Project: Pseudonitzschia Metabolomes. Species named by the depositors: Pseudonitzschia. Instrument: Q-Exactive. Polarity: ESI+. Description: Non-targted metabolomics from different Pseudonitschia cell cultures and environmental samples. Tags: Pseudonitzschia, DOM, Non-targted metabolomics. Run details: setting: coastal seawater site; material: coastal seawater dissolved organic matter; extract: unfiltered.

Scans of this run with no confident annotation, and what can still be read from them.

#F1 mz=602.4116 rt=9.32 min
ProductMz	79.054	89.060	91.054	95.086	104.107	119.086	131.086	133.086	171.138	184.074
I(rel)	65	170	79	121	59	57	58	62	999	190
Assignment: Fragments with one fitting formula: 171.138 C10H19O2+, 133.086 C6H13O3+, 131.086 C10H11+, 119.086 C9H11+, 104.107 C5H14NO+, 95.086 C7H11+, 91.054 C7H7+, 89.060 C4H9O2+, 79.054 C6H7+. Commonly read as 89.060 (polyethylene glycol unit), though other structures fit. Formula: undetermined. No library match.

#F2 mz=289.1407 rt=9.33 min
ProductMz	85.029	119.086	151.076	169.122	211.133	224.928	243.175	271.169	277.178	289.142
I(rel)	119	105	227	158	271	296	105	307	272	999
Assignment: Fragments with one fitting formula: 169.122 C10H17O2+, 119.086 C9H11+, 85.029 C4H5O2+. Formula: undetermined. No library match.

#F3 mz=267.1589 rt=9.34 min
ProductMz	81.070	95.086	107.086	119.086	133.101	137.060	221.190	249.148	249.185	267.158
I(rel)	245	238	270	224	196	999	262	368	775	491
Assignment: Fragments with one fitting formula: 133.101 C10H13+, 119.086 C9H11+, 107.086 C8H11+, 95.086 C7H11+, 81.070 C6H9+. Formula: undetermined. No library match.

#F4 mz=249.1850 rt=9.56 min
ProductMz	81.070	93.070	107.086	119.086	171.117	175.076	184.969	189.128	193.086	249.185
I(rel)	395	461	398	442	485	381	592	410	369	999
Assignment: Fragments with one fitting formula: 119.086 C9H11+, 107.086 C8H11+, 93.070 C7H9+, 81.070 C6H9+. Formula: undetermined. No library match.

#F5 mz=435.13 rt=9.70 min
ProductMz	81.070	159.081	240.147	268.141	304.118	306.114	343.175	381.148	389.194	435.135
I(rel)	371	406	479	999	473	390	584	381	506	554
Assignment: Fragments with one fitting formula: 81.070 C6H9+. Formula: undetermined. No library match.

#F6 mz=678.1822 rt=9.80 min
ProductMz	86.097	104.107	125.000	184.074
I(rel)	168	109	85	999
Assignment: Fragments with one fitting formula: 104.107 C5H14NO+, 86.097 C5H12N+. Formula: undetermined. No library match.

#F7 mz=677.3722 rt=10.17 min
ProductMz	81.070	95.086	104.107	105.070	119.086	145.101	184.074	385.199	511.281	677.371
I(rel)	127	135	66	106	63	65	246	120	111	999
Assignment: Fragments with one fitting formula: 145.101 C11H13+, 119.086 C9H11+, 105.070 C8H9+, 104.107 C5H14NO+, 95.086 C7H11+, 81.070 C6H9+. Commonly read as 104.107 (choline), though other structures fit. Formula: undetermined. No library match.

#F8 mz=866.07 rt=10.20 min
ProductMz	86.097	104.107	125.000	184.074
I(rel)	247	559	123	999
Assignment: Fragments with one fitting formula: 104.107 C5H14NO+, 86.097 C5H12N+. Commonly read as 104.107 (choline), though other structures fit. Formula: undetermined. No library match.

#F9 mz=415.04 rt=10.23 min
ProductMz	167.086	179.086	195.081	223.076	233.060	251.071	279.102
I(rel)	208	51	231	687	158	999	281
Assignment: Formula: undetermined. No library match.

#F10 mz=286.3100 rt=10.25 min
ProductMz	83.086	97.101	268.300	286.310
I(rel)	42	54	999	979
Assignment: Formula: undetermined. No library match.

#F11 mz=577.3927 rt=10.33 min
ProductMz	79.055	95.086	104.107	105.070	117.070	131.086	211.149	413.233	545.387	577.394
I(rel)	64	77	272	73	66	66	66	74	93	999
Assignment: Fragments with one fitting formula: 131.086 C10H11+, 117.070 C9H9+, 105.070 C8H9+, 104.107 C5H14NO+, 95.086 C7H11+, 79.055 C6H7+. Commonly read as 104.107 (choline), though other structures fit. Formula: undetermined. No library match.

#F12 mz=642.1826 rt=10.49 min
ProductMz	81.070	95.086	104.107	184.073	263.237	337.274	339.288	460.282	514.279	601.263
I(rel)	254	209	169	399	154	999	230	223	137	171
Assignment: Fragments with one fitting formula: 104.107 C5H14NO+, 95.086 C7H11+, 81.070 C6H9+. Commonly read as 104.107 (choline), though other structures fit. Formula: undetermined. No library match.

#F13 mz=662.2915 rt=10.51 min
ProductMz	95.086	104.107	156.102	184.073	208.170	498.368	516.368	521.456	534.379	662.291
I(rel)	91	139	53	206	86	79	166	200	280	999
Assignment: Fragments with one fitting formula: 156.102 C8H14NO2+, 104.107 C5H14NO+, 95.086 C7H11+. Commonly read as 104.107 (choline), though other structures fit. Formula: undetermined. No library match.

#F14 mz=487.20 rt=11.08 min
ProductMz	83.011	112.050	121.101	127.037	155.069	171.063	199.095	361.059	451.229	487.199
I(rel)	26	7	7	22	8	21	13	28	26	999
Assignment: Fragments with one fitting formula: 121.101 C9H13+. Formula: undetermined. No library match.

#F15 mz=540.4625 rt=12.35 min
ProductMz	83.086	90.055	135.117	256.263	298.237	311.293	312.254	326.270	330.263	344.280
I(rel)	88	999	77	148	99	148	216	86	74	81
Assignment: Fragments with one fitting formula: 135.117 C10H15+, 90.055 C3H8NO2+, 83.086 C6H11+. Formula: undetermined. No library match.

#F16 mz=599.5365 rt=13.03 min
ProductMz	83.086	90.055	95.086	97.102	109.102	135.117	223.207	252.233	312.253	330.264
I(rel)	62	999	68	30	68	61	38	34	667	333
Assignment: Fragments with one fitting formula: 135.117 C10H15+, 109.102 C8H13+, 95.086 C7H11+, 90.055 C3H8NO2+, 83.086 C6H11+. Formula: undetermined. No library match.

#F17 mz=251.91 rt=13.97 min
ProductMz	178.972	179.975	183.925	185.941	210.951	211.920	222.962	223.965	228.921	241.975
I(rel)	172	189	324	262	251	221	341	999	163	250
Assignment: Likely inorganic or metal-containing ion. (p = 0.80)
